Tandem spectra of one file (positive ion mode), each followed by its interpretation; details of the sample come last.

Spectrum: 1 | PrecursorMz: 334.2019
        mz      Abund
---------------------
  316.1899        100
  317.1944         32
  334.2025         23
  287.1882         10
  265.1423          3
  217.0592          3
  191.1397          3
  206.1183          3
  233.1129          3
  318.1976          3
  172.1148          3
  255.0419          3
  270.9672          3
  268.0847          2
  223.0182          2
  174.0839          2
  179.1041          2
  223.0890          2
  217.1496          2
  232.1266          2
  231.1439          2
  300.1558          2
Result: Likely formula C19H27NO4 ([M+H]+, ion C19H28NO4+). This scan alone may not settle the call. It comes off at 3.2 min.
Ranked candidates for C19H27NO4 [M+H]+: Drotebanol, COc1ccc2c(c1OC)C13CCN(C)C(C2)C1(O)CCC(O)C3 (0.37) | not listed (0.63)
Assigned peaks: 316.1899 C19H26NO3+ | 334.2025 C19H28NO4+ precursor

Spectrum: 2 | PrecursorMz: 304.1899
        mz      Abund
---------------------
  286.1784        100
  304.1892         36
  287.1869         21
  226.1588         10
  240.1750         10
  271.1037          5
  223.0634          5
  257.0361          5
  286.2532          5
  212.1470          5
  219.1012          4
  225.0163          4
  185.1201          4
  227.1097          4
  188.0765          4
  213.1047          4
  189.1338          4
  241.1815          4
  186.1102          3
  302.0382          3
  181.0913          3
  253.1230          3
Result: Ion formula probably C18H26NO3+. It comes off at 3.4 min.

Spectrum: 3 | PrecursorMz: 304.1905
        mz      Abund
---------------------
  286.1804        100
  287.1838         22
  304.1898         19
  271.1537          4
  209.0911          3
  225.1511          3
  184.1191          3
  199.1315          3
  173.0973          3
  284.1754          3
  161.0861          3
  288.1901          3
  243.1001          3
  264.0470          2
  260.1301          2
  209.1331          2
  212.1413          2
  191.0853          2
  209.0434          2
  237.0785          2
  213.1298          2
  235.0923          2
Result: Ion formula probably C18H26NO3+. This scan alone may not settle the call. It comes off at 3.4 min.
Assigned peaks: 286.1804 C18H24NO2+ | 304.1898 C18H26NO3+ precursor

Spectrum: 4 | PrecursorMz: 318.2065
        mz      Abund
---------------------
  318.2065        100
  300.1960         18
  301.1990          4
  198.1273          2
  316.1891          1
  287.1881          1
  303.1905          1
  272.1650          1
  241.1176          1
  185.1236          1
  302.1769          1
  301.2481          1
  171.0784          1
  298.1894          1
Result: Composition C19H28NO3+; not identified further. This scan alone may not settle the call. It comes off at 3.4 min.
Assigned peaks: 198.1273 C14H16N+ | 300.1960 C19H26NO2+ | 318.2065 C19H28NO3+ precursor

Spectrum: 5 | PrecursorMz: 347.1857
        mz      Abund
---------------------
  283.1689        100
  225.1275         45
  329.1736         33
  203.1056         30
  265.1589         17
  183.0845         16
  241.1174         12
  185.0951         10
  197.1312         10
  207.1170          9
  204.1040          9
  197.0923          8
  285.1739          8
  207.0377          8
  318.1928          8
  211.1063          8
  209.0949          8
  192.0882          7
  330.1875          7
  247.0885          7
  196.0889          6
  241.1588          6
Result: Likely formula C20H26O5 ([M+H]+, ion C20H27O5+). It comes off at 3.6 min.
Assigned peaks: 185.0951 C13H13O+ | 203.1056 C13H15O2+ | 225.1275 C16H17O+ | 241.1588 C17H21O+ | 265.1589 C19H21O+ | 283.1689 C19H23O2+ | 329.1736 C20H25O4+

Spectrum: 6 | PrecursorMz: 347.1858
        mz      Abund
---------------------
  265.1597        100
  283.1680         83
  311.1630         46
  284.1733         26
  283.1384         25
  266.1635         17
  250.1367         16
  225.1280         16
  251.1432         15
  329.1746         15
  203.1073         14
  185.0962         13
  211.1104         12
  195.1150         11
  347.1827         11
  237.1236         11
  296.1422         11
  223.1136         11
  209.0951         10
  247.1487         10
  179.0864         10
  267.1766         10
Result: Likely formula C20H26O5 ([M+H]+, ion C20H27O5+). It comes off at 3.7 min.
Assigned peaks: 185.0962 C13H13O+ | 203.1073 C13H15O2+ | 225.1280 C16H17O+ | 247.1487 C19H19+ | 251.1432 C18H19O+ | 265.1597 C19H21O+ | 283.1680 C19H23O2+ | 311.1630 C20H23O3+ | 329.1746 C20H25O4+ | 347.1827 C20H27O5+ precursor

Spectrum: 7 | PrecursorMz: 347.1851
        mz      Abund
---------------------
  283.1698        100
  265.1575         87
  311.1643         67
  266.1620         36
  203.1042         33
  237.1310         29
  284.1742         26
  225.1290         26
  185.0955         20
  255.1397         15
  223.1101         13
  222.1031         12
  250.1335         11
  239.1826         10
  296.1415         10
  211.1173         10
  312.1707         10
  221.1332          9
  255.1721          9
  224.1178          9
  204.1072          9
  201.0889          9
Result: Likely formula C20H26O5 ([M+H]+, ion C20H27O5+). Class: Prenol lipids. It comes off at 3.7 min.
Assigned peaks: 185.0955 C13H13O+ | 221.1332 C17H17+ | 265.1575 C19H21O+ | 283.1698 C19H23O2+ | 296.1415 C19H20O3+• | 311.1643 C20H23O3+

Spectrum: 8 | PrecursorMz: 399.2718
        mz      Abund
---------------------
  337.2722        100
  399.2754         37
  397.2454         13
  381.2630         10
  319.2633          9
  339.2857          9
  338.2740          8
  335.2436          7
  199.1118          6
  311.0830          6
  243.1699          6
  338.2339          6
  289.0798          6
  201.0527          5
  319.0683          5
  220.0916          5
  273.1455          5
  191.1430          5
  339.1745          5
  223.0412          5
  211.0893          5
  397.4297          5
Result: Ion formula probably C20H40NaO6+. It comes off at 3.8 min.
Assigned peaks: 191.1430 C13H19O+ | 335.2436 C17H35O6+ | 337.2722 C19H38NaO3+ | 399.2754 C20H40NaO6+ precursor

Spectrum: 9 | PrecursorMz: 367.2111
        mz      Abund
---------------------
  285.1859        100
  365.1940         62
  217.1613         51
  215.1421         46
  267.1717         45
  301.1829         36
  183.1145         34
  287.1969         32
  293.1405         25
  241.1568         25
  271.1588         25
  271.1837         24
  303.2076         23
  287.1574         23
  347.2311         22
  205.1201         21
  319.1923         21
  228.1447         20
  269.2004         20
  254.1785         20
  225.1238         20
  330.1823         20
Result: Ion formula probably C20H31O6+. Some main peaks are unassigned, so the spectrum may be mixed. It comes off at 3.8 min.

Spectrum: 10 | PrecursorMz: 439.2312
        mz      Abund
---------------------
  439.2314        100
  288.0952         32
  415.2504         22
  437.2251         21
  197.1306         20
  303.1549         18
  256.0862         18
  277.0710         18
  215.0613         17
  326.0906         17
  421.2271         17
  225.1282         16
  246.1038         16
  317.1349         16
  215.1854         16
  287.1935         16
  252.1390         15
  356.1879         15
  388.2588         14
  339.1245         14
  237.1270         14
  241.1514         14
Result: Ion formula probably C21H36NaO8+. This scan alone may not settle the call. Some main peaks are unassigned, so the spectrum may be mixed. It comes off at 3.9 min.

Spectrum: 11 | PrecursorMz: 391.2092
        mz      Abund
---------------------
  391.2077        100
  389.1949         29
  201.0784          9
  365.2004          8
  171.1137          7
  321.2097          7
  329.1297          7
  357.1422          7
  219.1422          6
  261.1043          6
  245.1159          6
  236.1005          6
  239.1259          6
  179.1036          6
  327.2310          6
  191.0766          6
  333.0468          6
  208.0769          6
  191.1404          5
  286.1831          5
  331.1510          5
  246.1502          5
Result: Ion formula probably C20H32NaO6+. It comes off at 4.1 min.

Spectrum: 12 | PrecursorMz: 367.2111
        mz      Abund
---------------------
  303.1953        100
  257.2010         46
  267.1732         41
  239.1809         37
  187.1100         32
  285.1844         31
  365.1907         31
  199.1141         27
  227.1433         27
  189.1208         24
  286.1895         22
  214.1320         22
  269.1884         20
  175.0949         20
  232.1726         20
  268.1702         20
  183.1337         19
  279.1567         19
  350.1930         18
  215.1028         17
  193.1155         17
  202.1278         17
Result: Likely formula C20H30O6 ([M+H]+, ion C20H31O6+). Some main peaks are unassigned, so the spectrum may be mixed. It comes off at 4.1 min.

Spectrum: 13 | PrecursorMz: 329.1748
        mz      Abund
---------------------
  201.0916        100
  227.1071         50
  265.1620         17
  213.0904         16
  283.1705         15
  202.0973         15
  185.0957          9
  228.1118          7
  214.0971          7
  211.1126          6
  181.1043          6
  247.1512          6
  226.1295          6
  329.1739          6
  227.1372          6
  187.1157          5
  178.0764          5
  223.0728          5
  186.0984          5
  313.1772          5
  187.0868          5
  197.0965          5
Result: Likely formula C20H24O4 ([M+H]+, ion C20H25O4+). It comes off at 4.2 min.
Assigned peaks: 185.0957 C13H13O+ | 197.0965 C14H13O+ | 201.0916 C13H13O2+ | 213.0904 C14H13O2+ | 227.1071 C15H15O2+ | 329.1739 C20H25O4+ precursor

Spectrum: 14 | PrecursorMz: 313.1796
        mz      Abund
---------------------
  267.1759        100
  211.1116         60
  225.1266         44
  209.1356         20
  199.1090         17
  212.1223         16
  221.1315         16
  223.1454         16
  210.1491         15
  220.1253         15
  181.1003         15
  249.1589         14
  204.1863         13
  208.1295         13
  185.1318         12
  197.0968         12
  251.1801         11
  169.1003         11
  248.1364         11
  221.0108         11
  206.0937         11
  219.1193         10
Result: Composition C20H25O3+; not identified further. It comes off at 4.3 min.

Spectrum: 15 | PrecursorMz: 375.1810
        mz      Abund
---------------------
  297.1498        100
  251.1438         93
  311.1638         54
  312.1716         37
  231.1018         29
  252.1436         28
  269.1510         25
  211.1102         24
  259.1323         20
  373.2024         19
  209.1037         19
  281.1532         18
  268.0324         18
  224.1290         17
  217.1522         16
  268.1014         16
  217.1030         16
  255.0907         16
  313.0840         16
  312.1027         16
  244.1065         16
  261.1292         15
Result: Composition C21H27O6+; not identified further. This scan alone may not settle the call. It comes off at 4.3 min.

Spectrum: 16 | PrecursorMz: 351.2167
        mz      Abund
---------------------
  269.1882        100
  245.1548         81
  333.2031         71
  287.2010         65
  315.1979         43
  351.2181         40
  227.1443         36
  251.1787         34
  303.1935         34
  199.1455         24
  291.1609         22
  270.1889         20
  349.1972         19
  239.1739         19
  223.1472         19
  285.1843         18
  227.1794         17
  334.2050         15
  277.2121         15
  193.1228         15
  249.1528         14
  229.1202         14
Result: Composition C20H31O5+; not identified further. It comes off at 4.3 min.

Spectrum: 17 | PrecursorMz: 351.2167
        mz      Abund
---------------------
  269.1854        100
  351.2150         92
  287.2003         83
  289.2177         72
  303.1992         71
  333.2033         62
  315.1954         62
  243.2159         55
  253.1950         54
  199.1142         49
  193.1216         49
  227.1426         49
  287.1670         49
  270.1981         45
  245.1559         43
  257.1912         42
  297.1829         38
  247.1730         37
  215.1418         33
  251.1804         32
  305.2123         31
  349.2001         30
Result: Composition C20H31O5+; not identified further. It comes off at 4.3 min.

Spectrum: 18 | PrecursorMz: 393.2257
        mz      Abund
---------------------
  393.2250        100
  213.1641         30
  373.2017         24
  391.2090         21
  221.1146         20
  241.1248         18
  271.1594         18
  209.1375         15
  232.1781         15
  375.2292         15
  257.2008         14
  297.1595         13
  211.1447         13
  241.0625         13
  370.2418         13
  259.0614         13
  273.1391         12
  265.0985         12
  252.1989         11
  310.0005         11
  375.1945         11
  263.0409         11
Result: Ion formula probably C20H34NaO6+. This scan alone may not settle the call. It comes off at 4.3 min.

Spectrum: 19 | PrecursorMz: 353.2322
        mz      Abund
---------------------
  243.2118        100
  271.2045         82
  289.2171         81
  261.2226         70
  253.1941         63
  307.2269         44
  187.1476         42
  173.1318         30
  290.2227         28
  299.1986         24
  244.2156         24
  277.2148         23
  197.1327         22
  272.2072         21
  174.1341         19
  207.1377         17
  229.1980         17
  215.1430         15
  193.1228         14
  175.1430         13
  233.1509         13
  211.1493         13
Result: Likely formula C20H32O5 ([M+H]+, ion C20H33O5+). It comes off at 4.5 min.
Assigned peaks: 173.1318 C13H17+ | 187.1476 C14H19+ | 193.1228 C12H17O2+ | 207.1377 C13H19O2+ | 253.1941 C19H25+ | 271.2045 C19H27O+ | 277.2148 C18H29O2+ | 289.2171 C19H29O2+ | 307.2269 C19H31O3+

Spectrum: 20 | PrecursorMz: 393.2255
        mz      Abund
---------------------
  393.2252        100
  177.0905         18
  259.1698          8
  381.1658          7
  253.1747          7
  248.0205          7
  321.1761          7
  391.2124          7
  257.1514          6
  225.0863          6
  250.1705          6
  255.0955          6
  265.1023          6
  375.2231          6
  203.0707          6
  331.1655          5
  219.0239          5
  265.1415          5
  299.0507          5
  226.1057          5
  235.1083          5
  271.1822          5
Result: Ion formula probably C20H34NaO6+. This scan alone may not settle the call. It comes off at 4.5 min.

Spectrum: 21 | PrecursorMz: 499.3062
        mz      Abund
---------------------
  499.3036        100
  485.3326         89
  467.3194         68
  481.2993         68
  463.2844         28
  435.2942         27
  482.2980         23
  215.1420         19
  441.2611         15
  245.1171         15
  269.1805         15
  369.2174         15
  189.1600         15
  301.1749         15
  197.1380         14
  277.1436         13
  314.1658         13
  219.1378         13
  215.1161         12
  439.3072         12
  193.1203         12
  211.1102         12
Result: Ion formula probably C30H43O6+. This scan alone may not settle the call. It comes off at 4.5 min.

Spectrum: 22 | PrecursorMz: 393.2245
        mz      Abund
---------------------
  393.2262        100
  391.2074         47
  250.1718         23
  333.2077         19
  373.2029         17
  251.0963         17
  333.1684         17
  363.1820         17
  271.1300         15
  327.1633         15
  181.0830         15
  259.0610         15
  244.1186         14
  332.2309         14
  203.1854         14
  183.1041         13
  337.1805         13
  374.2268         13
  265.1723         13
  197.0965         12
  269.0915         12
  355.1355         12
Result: Ion formula probably C20H34NaO6+. This scan alone may not settle the call. Some main peaks are unassigned, so the spectrum may be mixed. It comes off at 4.5 min.

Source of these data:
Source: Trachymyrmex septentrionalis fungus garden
Mass spectrometer: maXis
Method: C18 reversed phase, ESI, maXis Q-TOF
Extract: dichloromethane/methanol
Material: fungus garden
Dataset: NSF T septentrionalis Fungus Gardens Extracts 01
